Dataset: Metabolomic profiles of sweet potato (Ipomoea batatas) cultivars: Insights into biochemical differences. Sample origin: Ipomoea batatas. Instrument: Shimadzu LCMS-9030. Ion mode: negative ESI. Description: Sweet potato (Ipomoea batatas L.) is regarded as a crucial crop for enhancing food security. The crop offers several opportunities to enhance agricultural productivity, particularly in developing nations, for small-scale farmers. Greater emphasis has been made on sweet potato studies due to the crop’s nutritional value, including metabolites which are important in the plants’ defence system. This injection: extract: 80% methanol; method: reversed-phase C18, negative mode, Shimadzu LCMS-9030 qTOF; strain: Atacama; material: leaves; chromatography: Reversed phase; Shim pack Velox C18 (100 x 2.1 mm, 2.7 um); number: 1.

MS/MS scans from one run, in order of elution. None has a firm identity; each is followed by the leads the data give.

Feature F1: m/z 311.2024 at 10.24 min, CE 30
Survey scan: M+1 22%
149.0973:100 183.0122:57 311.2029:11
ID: Ion C21H27O2-, likely [M-H]- of C21H28O2; structure open. Likely class: Benzene and substituted derivatives.
Ranked candidates for C21H28O2 [M-H]-: 2-[(3,5-diethyl-2-hydroxyphenyl)methyl]-4,6-diethylphenol, CCc1cc(CC)c(O)c(Cc2cc(CC)cc(CC)c2O)c1 (0.10) | Cc1cc(Cc2cc(C)c(C(C)C)cc2O)c(O)cc1C(C)C (0.07) | 2-tert-butyl-6-[(3-tert-butyl-2-hydroxyphenyl)methyl]phenol, CC(C)(C)c1cccc(Cc2cccc(C(C)(C)C)c2O)c1O (0.06) | 4-tert-butyl-2-[(5-tert-butyl-2-hydroxyphenyl)methyl]phenol, CC(C)(C)c1ccc(O)c(Cc2cc(C(C)(C)C)ccc2O)c1 (0.06) | none of these (0.71)
Peaks: 311.2029: precursor | 149.0973: C10H13O-

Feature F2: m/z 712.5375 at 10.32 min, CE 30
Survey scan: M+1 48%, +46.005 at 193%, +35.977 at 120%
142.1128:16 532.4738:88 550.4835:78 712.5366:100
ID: A weak lead: HexCer 34:2;O3, C40H75NO9, [M-H]-.
Peaks: 712.5366: precursor | 550.4835: C34H64NO4- | 532.4738: C34H62NO3-

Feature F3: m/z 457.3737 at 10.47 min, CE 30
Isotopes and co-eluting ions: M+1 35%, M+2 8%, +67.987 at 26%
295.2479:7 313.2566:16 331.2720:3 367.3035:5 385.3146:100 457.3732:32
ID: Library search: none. Ranked ion formulas (unconfirmed): C27H53O3S- 0.19.

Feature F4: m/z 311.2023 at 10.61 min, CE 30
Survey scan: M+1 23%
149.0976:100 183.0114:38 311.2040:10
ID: Ion C21H27O2-, likely [M-H]- of C21H28O2; structure open. Likely class: Benzene and substituted derivatives.
Ranked candidates for C21H28O2 [M-H]-: 2-[(3,5-diethyl-2-hydroxyphenyl)methyl]-4,6-diethylphenol, CCc1cc(CC)c(O)c(Cc2cc(CC)cc(CC)c2O)c1 (0.10) | Cc1cc(Cc2cc(C)c(C(C)C)cc2O)c(O)cc1C(C)C (0.07) | 2-tert-butyl-6-[(3-tert-butyl-2-hydroxyphenyl)methyl]phenol, CC(C)(C)c1cccc(Cc2cccc(C(C)(C)C)c2O)c1O (0.06) | 4-tert-butyl-2-[(5-tert-butyl-2-hydroxyphenyl)methyl]phenol, CC(C)(C)c1ccc(O)c(Cc2cc(C(C)(C)C)ccc2O)c1 (0.06) | none of these (0.71)
Peaks: 311.2040: precursor | 149.0976: C10H13O-

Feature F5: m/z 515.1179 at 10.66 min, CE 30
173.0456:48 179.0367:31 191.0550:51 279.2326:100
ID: Composition C25H23O12-; not identified further. A better scan would help confirm this.

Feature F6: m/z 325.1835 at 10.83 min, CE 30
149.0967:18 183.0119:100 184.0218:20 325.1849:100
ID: [M-H]- of C18H30O3S; a weak lead is Dodecylbenzenesulfonic acid, CCCCCCCCCCCCc1ccc(S(=O)(=O)O)cc1 or something close to it.
Ranked candidates for C18H30O3S [M-H]-: Dodecylbenzenesulfonic acid, CCCCCCCCCCCCc1ccc(S(=O)(=O)O)cc1 (0.48) | none of these (0.52)
Peaks: 325.1849: precursor | 183.0119: C8H7O3S- | 149.0967: C10H13O-

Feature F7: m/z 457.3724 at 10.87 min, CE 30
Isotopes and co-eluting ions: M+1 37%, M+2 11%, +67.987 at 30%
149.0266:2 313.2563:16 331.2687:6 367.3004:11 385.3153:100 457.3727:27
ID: Tentative composition C30H49O3-. A better scan would help confirm this. Much of the strong signal is not assigned to this ion.

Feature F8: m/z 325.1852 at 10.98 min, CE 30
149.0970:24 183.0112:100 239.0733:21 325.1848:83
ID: Ion C18H29O3S-, likely [M-H]- of C18H30O3S; structure open. Likely class: Benzene and substituted derivatives.
Ranked candidates for C18H30O3S [M-H]-: Dodecylbenzenesulfonic acid, CCCCCCCCCCCCc1ccc(S(=O)(=O)O)cc1 (0.30) | 2-dodecylbenzenesulfonic acid, CCCCCCCCCCCCc1ccccc1S(=O)(=O)O (0.10) | 4-dodecan-3-ylbenzenesulfonic acid, CCCCCCCCCC(CC)c1ccc(S(=O)(=O)O)cc1 (0.10) | 3-dodecylbenzenesulfonic acid, CCCCCCCCCCCCc1cccc(S(=O)(=O)O)c1 (0.04) | 4-(8-methylundecan-4-yl)benzenesulfonic acid, CCCC(C)CCCC(CCC)c1ccc(S(=O)(=O)O)cc1 (0.03) | none of these (0.43)
Peaks: 325.1848: precursor | 239.0733: C12H15O3S- (loss of C6H14) | 183.0112: C8H7O3S- | 149.0970: C10H13O-

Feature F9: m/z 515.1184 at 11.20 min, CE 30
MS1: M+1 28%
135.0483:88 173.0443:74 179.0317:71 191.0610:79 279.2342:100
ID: Composition C25H23O12-; not identified further. A better scan would help confirm this. Much of the strong signal is not assigned to this ion.

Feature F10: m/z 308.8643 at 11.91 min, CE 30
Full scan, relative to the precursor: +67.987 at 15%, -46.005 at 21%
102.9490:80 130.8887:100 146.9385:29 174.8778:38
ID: Likely inorganic or metal-containing ion.

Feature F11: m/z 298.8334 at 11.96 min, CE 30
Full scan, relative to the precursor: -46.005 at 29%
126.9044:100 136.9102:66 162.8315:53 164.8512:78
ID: Likely inorganic or metal-containing ion.

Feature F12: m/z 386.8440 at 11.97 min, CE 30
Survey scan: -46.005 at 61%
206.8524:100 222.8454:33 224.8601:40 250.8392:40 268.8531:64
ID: Likely inorganic or metal-containing ion.
